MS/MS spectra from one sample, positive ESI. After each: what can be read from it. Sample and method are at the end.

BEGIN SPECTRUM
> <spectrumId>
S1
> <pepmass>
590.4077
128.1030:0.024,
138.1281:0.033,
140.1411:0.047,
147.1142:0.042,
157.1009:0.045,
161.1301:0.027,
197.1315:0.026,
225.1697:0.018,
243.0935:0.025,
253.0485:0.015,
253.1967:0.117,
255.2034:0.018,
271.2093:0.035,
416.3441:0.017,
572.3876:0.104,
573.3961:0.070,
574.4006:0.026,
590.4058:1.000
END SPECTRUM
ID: Ion formula probably C34H56NO7+. A better scan would help confirm this. Retention time: 2.9 min.

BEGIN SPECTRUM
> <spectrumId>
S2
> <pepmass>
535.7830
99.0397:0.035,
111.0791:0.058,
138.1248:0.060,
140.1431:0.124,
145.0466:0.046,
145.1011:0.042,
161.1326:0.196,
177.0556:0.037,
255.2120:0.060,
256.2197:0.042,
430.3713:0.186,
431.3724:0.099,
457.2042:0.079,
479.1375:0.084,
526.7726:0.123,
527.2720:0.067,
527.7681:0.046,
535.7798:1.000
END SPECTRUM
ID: Low-mass fragments fit 161.1326 C12H17+, 145.1011 C11H13+, 140.1431 C9H18N+. Retention time: 3.1 min.

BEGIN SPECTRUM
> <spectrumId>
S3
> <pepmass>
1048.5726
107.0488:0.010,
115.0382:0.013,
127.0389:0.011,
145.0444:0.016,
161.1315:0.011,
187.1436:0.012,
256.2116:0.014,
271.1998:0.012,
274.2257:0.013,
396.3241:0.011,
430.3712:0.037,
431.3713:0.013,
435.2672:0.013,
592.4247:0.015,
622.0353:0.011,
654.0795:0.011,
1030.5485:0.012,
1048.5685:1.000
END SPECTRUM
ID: Ion formula probably C51H86NO21+. A better scan would help confirm this. Retention time: 3.1 min.

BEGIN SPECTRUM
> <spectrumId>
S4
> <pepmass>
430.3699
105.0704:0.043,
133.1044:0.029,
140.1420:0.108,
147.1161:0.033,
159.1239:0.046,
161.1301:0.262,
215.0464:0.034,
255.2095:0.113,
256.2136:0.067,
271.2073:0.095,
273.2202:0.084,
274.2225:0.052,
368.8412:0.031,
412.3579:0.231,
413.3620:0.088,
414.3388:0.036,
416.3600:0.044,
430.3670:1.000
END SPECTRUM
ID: Ion formula probably C28H48NO2+. A better scan would help confirm this. Retention time: 3.1 min.

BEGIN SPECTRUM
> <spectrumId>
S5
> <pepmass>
462.3256
114.0914:0.054 C6H12NO+,
126.1259:0.043,
145.1008:0.026 C11H13+,
147.1132:0.029,
195.1155:0.041 C15H15+,
237.1625:0.077 C18H21+,
255.1736:0.098 C18H23O+,
273.1837:0.291 C18H25O2+,
274.1869:0.026,
283.1673:0.054,
284.1777:0.035 C19H24O2+•,
301.1828:0.275,
302.1890:0.045,
319.1898:0.027 C19H27O4+,
320.1940:0.031,
444.3090:0.218 C27H42NO4+,
445.3116:0.085,
462.3228:1.000 precursor
END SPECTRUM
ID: C27H44NO5+; most likely C27H43NO5 as [M+H]+. No structure assigned. Estimated probability 0.81. Retention time: 3.1 min.
Structure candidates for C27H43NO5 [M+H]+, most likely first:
6% CC1CCC2(NC1)OC1CC3C4COC(=O)C5CC(O)C(O)CC5(C)C4CCC3(C)C1C2C
5% CC1CCC2(NC1)OC1CC3C4CCC5CC(O)C(O)CC5(C(=O)O)C4CCC3(C)C1C2C (in silico)
89% something else

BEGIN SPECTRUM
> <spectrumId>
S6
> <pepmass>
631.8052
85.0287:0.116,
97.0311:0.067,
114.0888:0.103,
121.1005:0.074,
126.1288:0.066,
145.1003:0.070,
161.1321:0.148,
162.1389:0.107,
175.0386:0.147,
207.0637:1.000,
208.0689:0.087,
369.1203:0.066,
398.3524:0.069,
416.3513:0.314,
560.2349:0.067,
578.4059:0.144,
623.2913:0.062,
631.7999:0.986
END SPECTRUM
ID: Low-mass fragments fit 161.1321 C12H17+, 145.1003 C11H13+, 121.1005 C9H13+, 85.0287 C4H5O2+. Retention time: 3.2 min.

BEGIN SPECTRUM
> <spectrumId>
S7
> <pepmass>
594.4011
121.0611:0.070,
140.1069:0.129 C8H14NO+,
142.1189:0.055,
147.1201:0.061,
159.1194:0.083,
161.1324:0.210 C12H17+,
180.1369:0.058 C11H18NO+,
255.2111:0.444 C19H27+,
256.2093:0.091,
269.1752:0.056 C15H25O4+,
273.2211:0.100 C19H29O+,
432.1991:0.054,
435.2757:0.120 C25H39O6+,
436.2762:0.088,
576.3851:0.583 C33H54NO7+,
577.3935:0.213 C33H55NO7+•,
578.3922:0.057,
594.4023:1.000 precursor
END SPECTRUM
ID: C33H56NO8+; most likely C33H55NO8 as [M+H]+. No structure assigned. Estimated probability 0.88. Retention time: 3.2 min.
Structure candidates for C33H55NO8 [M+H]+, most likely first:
18% CC1CNC2(OC3CC4C5CCC6CC(OC7OC(CO)C(O)C(O)C7O)CCC6(C)C5CCC4(C)C3C2C)C(O)C1 (in silico)
82% something else

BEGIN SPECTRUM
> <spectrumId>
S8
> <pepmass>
643.2673
121.0633:0.388,
133.0260:0.403,
149.0591:0.193 C9H9O2+,
150.0658:0.102,
161.0595:0.122 C10H9O2+,
164.0696:0.167 C9H10NO2+,
165.0537:0.138 C9H9O3+,
175.0375:0.365 C10H7O3+,
177.0531:1.000 C10H9O3+,
201.0546:0.495 C12H9O3+,
312.1253:0.214 C21H16N2O+•,
323.0929:0.107 C22H13NO2+•,
325.1061:0.869 C19H17O5+,
326.1088:0.223,
462.1923:0.861,
463.1940:0.223,
602.0225:0.428,
622.0382:0.124
END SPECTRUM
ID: Tentatively Cannabisin E, COc1cc(C(O)C(Oc2ccc(C=CC(=O)NCCc3ccc(O)cc3)cc2OC)C(=O)NCCc2ccc(O)cc2)ccc1O or a related isomer (C36H38N2O9, [M+H]+). Estimated probability 0.52. Retention time: 3.3 min.
Structure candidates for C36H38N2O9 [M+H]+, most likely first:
50% Cannabisin E, COc1cc(C(O)C(Oc2ccc(C=CC(=O)NCCc3ccc(O)cc3)cc2OC)C(=O)NCCc2ccc(O)cc2)ccc1O
11% COc1cc(C=CC(=O)NCCc2ccc(O)cc2)cc(OC(C(=O)NCCc2ccc(O)cc2)C(O)c2ccc(O)c(OC)c2)c1
39% something else

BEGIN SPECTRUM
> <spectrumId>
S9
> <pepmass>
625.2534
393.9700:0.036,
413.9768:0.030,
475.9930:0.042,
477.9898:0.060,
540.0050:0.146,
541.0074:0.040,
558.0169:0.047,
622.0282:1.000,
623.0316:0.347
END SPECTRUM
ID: Ion formula probably C36H37N2O8+. Much of the strong signal is not assigned to this ion. Retention time: 3.3 min.

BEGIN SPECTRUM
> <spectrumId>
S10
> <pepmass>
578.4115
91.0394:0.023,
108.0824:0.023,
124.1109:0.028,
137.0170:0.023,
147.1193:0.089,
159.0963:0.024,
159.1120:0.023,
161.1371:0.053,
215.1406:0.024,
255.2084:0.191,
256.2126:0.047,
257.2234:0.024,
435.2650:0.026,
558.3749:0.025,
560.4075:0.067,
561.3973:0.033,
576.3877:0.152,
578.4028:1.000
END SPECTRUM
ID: Composition C33H56NO7+; not identified further. A better scan would help confirm this. Retention time: 3.4 min.

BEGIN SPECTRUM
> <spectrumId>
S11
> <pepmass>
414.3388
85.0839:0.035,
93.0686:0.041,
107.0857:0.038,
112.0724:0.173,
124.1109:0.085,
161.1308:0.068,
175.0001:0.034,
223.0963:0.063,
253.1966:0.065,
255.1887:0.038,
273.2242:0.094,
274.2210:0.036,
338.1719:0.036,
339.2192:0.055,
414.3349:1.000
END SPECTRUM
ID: Ion formula probably C27H44NO2+. Retention time: 3.6 min.

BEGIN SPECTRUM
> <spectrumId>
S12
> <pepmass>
565.2405
147.0426:0.133 C9H7O2+,
263.0700:0.151 C17H11O3+,
264.0742:0.068,
265.0867:0.066 C17H13O3+,
282.1099:0.123 C17H16NO3+,
283.1117:0.053,
291.0649:1.000 C18H11O4+,
292.0694:0.275,
428.1549:0.101,
429.1535:0.073,
446.1643:0.034
END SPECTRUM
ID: Tentatively O=C(C=Cc1ccc2c(c1)C(C(=O)NCCc1ccc(O)cc1)C(c1ccc(O)cc1)O2)NCCc1ccc(O)cc1 or a related isomer (C34H32N2O6, [M+H]+). Estimated probability 0.52. Retention time: 3.6 min.
Structure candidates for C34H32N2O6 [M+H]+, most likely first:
41% O=C(C=Cc1ccc2c(c1)C(C(=O)NCCc1ccc(O)cc1)C(c1ccc(O)cc1)O2)NCCc1ccc(O)cc1
59% something else

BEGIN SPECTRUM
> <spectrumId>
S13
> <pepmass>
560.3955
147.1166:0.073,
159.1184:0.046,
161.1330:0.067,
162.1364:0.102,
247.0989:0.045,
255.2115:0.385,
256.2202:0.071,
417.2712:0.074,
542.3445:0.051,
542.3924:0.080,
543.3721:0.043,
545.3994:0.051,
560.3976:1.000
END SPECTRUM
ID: Low-mass fragments fit 161.1330 C12H17+, 147.1166 C11H15+. Retention time: 3.7 min.

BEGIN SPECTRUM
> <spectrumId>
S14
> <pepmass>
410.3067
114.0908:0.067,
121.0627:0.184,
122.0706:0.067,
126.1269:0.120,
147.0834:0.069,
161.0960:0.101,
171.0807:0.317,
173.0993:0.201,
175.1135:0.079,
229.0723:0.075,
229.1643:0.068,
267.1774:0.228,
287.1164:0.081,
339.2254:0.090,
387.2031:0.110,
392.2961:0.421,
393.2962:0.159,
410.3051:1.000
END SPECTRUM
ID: Composition C27H40NO2+; not identified further. Retention time: 3.8 min.

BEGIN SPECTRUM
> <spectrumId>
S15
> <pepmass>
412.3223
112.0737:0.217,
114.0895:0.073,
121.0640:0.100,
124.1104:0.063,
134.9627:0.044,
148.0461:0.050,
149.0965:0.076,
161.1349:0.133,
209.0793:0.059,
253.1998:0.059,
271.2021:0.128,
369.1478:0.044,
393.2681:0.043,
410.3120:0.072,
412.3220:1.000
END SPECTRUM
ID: Ion formula probably C27H42NO2+. A better scan would help confirm this. Retention time: 3.9 min.

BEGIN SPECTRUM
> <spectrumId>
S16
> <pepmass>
565.2372
121.0634:0.132,
164.0730:0.043,
171.0447:0.089 C11H7O2+,
219.0792:0.052 C16H11O+,
223.0744:0.037,
237.0894:0.090 C16H13O2+,
247.0762:0.282 C17H11O2+,
248.0744:0.050,
263.0700:0.159 C17H11O3+,
264.0757:0.036,
265.0860:1.000 C17H13O3+,
266.0908:0.161,
291.0656:0.499 C18H11O4+,
292.0684:0.075,
402.1681:0.106 C25H24NO4+
END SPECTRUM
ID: Tentatively O=C(C=Cc1ccc2c(c1)C(C(=O)NCCc1ccc(O)cc1)C(c1ccc(O)cc1)O2)NCCc1ccc(O)cc1 or a related isomer (C34H32N2O6, [M+H]+). Likely class: 2-arylbenzofuran flavonoids. Estimated probability 0.53. Retention time: 4.0 min.
Structure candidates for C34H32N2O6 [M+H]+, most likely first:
45% O=C(C=Cc1ccc2c(c1)C(C(=O)NCCc1ccc(O)cc1)C(c1ccc(O)cc1)O2)NCCc1ccc(O)cc1
55% something else

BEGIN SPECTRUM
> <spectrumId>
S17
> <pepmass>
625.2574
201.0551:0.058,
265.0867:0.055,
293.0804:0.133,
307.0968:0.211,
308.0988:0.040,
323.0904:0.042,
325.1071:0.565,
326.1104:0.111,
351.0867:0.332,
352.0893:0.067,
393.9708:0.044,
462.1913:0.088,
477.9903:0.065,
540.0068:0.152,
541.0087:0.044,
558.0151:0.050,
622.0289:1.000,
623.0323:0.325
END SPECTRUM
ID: Composition C36H37N2O8+; not identified further. Much of the strong signal is not assigned to this ion. Retention time: 4.1 min.

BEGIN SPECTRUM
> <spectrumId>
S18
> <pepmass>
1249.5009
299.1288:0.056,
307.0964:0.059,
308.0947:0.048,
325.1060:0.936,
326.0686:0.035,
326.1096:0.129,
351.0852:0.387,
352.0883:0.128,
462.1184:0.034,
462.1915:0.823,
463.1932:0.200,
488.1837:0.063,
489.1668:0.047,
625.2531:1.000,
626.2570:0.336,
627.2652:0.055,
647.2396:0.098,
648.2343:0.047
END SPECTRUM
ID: Ion formula probably C72H73N4O16+. This ion alone may not settle the call. Estimated probability 0.79. Retention time: 4.1 min.

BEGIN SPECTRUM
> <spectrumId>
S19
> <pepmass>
936.3746
121.0671:0.119,
375.0832:0.156,
471.1476:0.300,
497.1190:0.100,
512.1666:0.173,
538.1551:0.192 C37H20N3O2+,
608.2271:0.155 C36H34NO8+,
634.2140:0.564,
635.2098:0.192 C34H35O12+,
675.2469:0.103 C43H35N2O6+,
676.2299:0.096,
771.1765:0.107,
771.2924:0.664,
772.2883:0.304,
773.2994:0.138,
799.2864:1.000,
800.2860:0.411,
801.2852:0.147 C47H45O12+
END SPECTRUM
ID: Tentatively COc1cc(C=C(Oc2cc3c(cc2OC)C=C(C(=O)NCCc2ccc(O)cc2)C(C(=O)NCCc2ccc(O)cc2)C3c2ccc(O)c(OC)c2)C(=O)NCCc2ccc(O)cc2)ccc1O or a related isomer (C54H53N3O12, [M+H]+). Estimated probability 0.52. Retention time: 4.2 min.
Structure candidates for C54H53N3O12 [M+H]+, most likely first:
26% COc1cc(C=C(Oc2cc3c(cc2OC)C=C(C(=O)NCCc2ccc(O)cc2)C(C(=O)NCCc2ccc(O)cc2)C3c2ccc(O)c(OC)c2)C(=O)NCCc2ccc(O)cc2)ccc1O
8% COc1cc(C2Oc3c(OC)cc(C=C(Oc4ccc(C=CC(=O)NCCc5ccc(O)cc5)cc4OC)C(=O)NCCc4ccc(O)cc4)cc3C2C(=O)NCCc2ccc(O)cc2)ccc1O
66% something else

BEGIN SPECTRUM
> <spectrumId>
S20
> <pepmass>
449.1516
81.0312:0.050,
105.0677:0.059,
151.0150:0.085 C5H8ClO3+,
157.0644:0.052 C11H9O+,
158.0289:0.050,
175.0163:0.186,
181.0247:0.068,
189.9895:0.052 C6H5ClNO4+,
202.1027:0.060,
239.0449:0.056,
249.0380:0.063 C12H9O6+,
285.1117:0.050 C17H17O4+,
336.9513:0.070,
337.0201:1.000 C14H10ClN2O6+,
337.2062:0.050,
338.0303:0.233 C14H11ClN2O6+•,
393.0859:0.557 C18H18ClN2O6+,
394.0837:0.116
END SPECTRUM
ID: Ion formula probably C22H26ClN2O6+. A better scan would help confirm this. Estimated probability 0.70. Retention time: 4.5 min.
Structure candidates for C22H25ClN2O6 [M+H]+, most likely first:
7% COC(=O)c1c(C)nc(CO)c(C(=O)NC(CC(C)C)C(=O)O)c1-c1ccccc1Cl (in silico)
4% CCOC(=O)c1c(COCCNC(C)=O)nc(C)c(C(=O)OC)c1-c1ccccc1Cl (in silico)
89% something else

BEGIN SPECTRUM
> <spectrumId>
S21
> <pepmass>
412.3224
107.0490:0.037 C7H7O+,
124.1115:0.049 C8H14N+,
126.1278:0.061 C8H16N+,
133.0636:0.042 C9H9O+,
147.0771:0.040,
147.1153:0.061,
149.1324:0.139 C11H17+,
159.0805:0.045 C11H11O+,
161.1321:0.222 C12H17+,
173.0958:0.051 C12H13O+,
175.1123:0.054 C12H15O+,
255.2121:0.091,
269.1923:0.239,
273.2222:0.112 C19H29O+,
394.3100:0.251 C27H40NO+,
395.3123:0.081,
398.3408:0.124,
412.3215:1.000 precursor
END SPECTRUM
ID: Composition C27H42NO2+; not identified further. A better scan would help confirm this. Estimated probability 0.97. Retention time: 4.5 min.

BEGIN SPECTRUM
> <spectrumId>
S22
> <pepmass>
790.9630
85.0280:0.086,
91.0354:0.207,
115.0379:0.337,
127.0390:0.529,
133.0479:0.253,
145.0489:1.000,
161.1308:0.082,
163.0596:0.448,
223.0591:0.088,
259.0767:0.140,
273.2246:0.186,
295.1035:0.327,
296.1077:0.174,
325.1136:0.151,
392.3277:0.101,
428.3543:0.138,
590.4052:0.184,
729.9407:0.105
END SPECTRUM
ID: Low-mass fragments fit 127.0390 C6H7O3+, 115.0379 C5H7O3+, 85.0280 C4H5O2+. Retention time: 4.6 min.

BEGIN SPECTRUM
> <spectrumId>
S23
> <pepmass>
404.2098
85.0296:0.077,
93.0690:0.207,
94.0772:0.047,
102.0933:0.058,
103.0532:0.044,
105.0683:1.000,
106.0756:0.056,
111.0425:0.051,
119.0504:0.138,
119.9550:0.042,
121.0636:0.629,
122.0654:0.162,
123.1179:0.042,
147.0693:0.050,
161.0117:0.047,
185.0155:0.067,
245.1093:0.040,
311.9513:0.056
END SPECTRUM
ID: Composition C22H30NO6+; not identified further. A better scan would help confirm this. Much of the strong signal is not assigned to this ion. Retention time: 4.9 min.

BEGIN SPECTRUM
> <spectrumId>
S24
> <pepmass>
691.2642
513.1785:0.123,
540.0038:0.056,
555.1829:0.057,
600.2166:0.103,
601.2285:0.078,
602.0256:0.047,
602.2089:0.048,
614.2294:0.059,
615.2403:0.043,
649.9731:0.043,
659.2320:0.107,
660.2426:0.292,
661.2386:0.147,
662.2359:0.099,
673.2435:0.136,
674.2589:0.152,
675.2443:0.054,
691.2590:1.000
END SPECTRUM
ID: Ion formula probably C32H44NaO15+. A better scan would help confirm this. Retention time: 4.9 min.

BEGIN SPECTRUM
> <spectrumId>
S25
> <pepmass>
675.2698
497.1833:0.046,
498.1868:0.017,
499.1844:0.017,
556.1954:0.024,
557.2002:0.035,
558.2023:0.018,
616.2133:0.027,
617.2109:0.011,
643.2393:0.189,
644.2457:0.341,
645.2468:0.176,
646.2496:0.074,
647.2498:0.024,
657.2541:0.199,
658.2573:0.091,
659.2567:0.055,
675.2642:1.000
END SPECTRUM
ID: Mass differences fit H2O to 657.2541, CH4O to 643.2393. Retention time: 5.2 min.

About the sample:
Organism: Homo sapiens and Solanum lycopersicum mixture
Acquired on: maXis
Sample metadata: material: mixture of human serum (NIST SRM 1950), human fecal extracts and tomato seedling extract; extract: 70/30 methanol/water, SPE Oasis HLB; serum percent: 0
Project: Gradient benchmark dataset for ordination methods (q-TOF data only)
